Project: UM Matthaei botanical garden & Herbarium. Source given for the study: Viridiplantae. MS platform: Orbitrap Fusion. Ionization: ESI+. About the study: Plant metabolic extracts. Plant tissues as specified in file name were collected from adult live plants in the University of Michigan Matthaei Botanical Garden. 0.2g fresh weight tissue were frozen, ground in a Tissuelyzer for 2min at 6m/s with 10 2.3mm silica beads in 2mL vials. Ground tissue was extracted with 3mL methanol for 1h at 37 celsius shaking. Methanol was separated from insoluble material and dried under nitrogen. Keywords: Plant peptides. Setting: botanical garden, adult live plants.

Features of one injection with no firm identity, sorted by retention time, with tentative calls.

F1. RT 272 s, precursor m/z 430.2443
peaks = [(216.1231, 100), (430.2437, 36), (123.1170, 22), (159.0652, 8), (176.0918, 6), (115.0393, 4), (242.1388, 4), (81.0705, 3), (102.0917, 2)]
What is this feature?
Likely COC(=O)CCC(=O)OCCN1C(C)(C)CC(OC(=O)CCC(=O)OC)CC1(C)C (C21H35NO8, [M+H]+). Class: Carboxylic acids and derivatives.
Ranked candidates for C21H35NO8 [M+H]+: COC(=O)CCC(=O)OCCN1C(C)(C)CC(OC(=O)CCC(=O)OC)CC1(C)C (0.77); not listed (0.23)

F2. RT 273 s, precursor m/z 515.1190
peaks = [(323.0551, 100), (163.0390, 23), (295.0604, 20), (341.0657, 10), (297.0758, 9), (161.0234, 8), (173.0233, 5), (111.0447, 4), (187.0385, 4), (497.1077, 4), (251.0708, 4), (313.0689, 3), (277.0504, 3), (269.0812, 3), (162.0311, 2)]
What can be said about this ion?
C25H23O12+; most likely C25H22O12 as [M+H]+. No structure assigned.

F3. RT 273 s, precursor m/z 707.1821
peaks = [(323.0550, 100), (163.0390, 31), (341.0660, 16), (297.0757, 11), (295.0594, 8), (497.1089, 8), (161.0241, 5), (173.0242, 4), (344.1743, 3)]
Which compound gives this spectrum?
Tentatively O=C(C=Cc1cc(O)c2c(c1)C(C(=O)OC1CC(O)(C(=O)O)CC(O)C1O)C(c1ccc(O)c(O)c1)O2)OC1CC(O)(C(=O)O)CC(O)C1O or a related isomer (C32H34O18, [M+H]+).
Ranked candidates for C32H34O18 [M+H]+: O=C(C=Cc1ccc(O)c2c1C(C(=O)OC1CC(O)(C(=O)O)CC(O)C1O)C(c1ccc(O)c(O)c1)O2)OC1CC(O)(C(=O)O)CC(O)C1O (0.08); O=C(C=Cc1cc(O)c2c(c1)C(c1ccc(O)c(O)c1)C(C(=O)OC1CC(O)(C(=O)O)CC(O)C1O)O2)OC1CC(O)(C(=O)O)CC(O)C1O (0.05); O=C(C=Cc1cc(O)c2c(c1)C(C(=O)OC1CC(O)(C(=O)O)CC(O)C1O)C(c1ccc(O)c(O)c1)O2)OC1CC(O)(C(=O)O)CC(O)C1O (0.04); not listed (0.83)

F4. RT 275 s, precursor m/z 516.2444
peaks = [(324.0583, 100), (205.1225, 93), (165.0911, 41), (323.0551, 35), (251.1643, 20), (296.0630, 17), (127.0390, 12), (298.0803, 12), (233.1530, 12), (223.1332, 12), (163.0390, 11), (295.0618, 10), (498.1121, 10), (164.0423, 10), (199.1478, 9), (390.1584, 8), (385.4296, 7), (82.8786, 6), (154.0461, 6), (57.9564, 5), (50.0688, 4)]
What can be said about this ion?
C24H38NO11+; most likely C24H34O11 as [M+NH4]+. No structure assigned. A better scan would help confirm this.

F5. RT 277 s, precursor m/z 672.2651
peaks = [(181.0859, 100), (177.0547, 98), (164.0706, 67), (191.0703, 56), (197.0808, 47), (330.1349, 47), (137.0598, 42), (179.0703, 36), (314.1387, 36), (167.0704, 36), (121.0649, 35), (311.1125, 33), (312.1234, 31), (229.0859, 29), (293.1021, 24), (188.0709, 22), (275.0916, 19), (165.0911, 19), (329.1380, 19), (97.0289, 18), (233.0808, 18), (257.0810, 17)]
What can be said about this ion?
C34H42NO13+; most likely C34H41NO13 as [M+H]+. No structure assigned.

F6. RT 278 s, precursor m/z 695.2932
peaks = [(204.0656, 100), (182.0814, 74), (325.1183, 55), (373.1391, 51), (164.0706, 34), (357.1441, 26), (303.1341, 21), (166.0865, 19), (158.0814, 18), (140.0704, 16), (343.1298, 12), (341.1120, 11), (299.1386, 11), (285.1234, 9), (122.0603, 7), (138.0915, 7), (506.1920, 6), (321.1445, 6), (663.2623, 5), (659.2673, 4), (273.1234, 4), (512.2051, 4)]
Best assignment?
C35H43N4O11+; most likely C35H42N4O11 as [M+H]+. No structure assigned.

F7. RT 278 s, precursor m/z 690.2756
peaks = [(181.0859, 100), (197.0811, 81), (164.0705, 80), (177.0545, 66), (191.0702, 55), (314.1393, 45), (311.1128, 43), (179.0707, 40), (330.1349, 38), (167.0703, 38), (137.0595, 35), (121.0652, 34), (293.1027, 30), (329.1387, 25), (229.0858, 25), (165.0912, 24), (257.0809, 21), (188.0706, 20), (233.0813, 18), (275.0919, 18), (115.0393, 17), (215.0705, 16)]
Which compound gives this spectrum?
Assigned ions: 197.0811 C10H13O4+, 181.0859 C10H13O3+, 164.0705 C9H10NO2+. C34H44NO14+; most likely C34H43NO14 as [M+H]+. No structure assigned.

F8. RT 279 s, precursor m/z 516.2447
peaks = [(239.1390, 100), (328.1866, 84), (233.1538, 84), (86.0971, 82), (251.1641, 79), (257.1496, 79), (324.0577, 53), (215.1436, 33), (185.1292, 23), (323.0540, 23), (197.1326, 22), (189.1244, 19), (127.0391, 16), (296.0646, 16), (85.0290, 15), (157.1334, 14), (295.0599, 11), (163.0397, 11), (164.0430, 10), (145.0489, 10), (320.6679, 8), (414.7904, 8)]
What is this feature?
Composition C24H38NO11+; not identified further. A better scan would help confirm this.

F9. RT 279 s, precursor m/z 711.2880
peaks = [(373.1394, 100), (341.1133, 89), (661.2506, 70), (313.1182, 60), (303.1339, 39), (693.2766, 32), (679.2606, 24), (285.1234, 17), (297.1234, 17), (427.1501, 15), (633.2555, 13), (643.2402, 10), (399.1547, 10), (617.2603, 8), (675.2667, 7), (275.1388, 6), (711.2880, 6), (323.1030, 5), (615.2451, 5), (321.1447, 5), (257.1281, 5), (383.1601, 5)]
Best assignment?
Fragment formulas: 693.2766 C35H41N4O11+, 661.2506 C34H37N4O10+, 373.1394 C19H21N2O6+, 341.1133 C18H17N2O5+, 313.1182 C17H17N2O4+, 303.1339 C16H19N2O4+. Best ion formula, uncertain: C35H43N4O12+.

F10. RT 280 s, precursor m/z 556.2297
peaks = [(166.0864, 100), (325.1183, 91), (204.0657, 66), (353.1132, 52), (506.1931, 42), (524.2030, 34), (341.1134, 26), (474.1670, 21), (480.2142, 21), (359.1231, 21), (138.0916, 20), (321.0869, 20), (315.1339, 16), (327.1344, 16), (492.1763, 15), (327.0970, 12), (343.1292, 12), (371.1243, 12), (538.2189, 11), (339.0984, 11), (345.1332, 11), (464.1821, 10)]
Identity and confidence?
C28H34N3O9+; most likely C28H33N3O9 as [M+H]+. No structure assigned.

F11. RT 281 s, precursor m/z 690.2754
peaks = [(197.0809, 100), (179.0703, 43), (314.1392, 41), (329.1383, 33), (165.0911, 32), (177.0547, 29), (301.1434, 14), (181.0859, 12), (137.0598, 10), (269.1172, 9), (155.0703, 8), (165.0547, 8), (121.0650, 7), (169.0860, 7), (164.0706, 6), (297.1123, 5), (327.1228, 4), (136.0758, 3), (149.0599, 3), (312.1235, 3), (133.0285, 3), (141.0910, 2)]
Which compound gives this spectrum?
Assigned ions: 197.0809 C10H13O4+, 179.0703 C10H11O3+. Best ion formula, uncertain: C34H44NO14+.

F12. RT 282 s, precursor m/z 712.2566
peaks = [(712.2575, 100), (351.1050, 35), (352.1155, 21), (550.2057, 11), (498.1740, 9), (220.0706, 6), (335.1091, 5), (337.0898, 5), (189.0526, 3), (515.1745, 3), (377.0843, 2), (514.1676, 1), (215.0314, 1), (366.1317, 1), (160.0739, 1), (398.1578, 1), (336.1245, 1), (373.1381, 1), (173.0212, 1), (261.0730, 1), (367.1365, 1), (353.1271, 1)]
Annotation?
C34H43NNaO14+; most likely C34H43NO14 as [M+Na]+. No structure assigned. A better scan would help confirm this.

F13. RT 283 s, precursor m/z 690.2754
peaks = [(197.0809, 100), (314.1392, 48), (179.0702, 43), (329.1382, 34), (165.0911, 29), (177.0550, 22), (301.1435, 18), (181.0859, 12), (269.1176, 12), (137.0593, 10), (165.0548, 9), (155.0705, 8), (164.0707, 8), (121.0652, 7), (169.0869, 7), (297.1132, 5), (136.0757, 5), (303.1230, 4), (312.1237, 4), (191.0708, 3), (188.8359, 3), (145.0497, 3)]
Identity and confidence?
Best ion formula, uncertain: C34H44NO14+.

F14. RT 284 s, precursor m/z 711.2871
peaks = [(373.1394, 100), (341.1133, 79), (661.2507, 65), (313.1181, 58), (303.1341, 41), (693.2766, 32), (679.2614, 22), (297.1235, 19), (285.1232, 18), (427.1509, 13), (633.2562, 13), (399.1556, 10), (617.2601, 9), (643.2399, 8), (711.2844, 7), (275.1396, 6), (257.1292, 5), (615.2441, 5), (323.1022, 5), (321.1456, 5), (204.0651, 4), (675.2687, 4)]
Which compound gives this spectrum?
Peaks explained: 373.1394 C19H21N2O6+, 341.1133 C18H17N2O5+. Best ion formula, uncertain: C35H43N4O12+.

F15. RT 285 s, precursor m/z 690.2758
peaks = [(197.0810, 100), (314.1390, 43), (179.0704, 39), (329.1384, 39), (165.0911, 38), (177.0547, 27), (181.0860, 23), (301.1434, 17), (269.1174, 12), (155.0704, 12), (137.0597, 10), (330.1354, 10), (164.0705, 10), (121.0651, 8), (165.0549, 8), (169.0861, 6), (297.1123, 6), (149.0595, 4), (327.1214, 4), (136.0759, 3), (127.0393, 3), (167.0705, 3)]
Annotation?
Best ion formula, uncertain: C34H44NO14+.

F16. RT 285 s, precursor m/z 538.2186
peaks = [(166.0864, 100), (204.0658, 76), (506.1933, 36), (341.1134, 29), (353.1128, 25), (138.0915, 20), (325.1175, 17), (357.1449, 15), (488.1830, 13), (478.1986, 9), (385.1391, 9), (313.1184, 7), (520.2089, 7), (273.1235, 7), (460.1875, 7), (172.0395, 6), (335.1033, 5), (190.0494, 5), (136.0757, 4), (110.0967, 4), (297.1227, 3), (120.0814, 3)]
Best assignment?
Assigned ions: 204.0658 C11H10NO3+, 166.0864 C9H12NO2+. C28H32N3O8+; most likely C28H31N3O8 as [M+H]+. No structure assigned.

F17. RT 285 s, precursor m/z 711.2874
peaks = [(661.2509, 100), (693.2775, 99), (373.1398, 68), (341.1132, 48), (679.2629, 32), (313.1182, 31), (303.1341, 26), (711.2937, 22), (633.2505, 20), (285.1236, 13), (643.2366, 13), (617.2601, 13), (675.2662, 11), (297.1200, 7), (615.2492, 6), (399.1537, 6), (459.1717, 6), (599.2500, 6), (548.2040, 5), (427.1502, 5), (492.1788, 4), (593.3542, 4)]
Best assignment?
Best ion formula, uncertain: C35H43N4O12+.

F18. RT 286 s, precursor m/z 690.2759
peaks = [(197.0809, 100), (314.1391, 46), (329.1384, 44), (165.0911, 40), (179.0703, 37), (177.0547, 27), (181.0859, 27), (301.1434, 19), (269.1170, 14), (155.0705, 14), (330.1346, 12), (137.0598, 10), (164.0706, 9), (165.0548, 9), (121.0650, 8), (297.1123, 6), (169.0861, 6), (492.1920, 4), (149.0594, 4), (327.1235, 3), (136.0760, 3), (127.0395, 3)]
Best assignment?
Fragments: 314.1391 C18H20NO4+, 197.0809 C10H13O4+. Best ion formula, uncertain: C34H44NO14+.

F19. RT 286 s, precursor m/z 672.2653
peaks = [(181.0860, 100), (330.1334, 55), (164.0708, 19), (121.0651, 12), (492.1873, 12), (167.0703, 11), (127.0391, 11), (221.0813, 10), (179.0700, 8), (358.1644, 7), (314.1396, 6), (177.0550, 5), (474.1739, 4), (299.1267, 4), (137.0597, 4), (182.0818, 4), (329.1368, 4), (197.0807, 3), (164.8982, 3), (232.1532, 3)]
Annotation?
C34H42NO13+; most likely C34H41NO13 as [M+H]+. No structure assigned. A better scan would help confirm this.

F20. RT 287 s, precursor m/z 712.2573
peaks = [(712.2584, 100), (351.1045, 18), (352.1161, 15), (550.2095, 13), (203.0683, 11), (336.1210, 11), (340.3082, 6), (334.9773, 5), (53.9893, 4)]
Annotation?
C34H43NNaO14+; most likely C34H43NO14 as [M+Na]+. No structure assigned. A better scan would help confirm this.

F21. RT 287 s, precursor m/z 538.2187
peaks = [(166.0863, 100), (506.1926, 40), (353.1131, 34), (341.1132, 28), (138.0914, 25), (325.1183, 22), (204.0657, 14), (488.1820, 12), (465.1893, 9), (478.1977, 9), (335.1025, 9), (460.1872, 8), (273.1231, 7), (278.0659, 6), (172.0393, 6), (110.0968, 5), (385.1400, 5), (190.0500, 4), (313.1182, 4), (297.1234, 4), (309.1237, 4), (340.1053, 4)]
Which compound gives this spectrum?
Assigned ions: 506.1926 C27H28N3O7+, 353.1131 C19H17N2O5+, 341.1132 C18H17N2O5+, 166.0863 C9H12NO2+. C28H32N3O8+; most likely C28H31N3O8 as [M+H]+. No structure assigned.

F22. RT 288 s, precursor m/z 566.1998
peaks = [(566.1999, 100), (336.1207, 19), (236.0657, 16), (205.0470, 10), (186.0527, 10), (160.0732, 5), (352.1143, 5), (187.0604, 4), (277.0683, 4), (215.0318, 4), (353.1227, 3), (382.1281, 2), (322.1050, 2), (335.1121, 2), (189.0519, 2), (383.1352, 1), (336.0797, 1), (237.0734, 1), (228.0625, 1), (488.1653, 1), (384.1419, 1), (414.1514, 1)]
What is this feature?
Main product ions: 336.1207 C18H19NNaO4+, 205.0470 C9H10NaO4+. C28H33NNaO10+; most likely C28H33NO10 as [M+Na]+. No structure assigned.
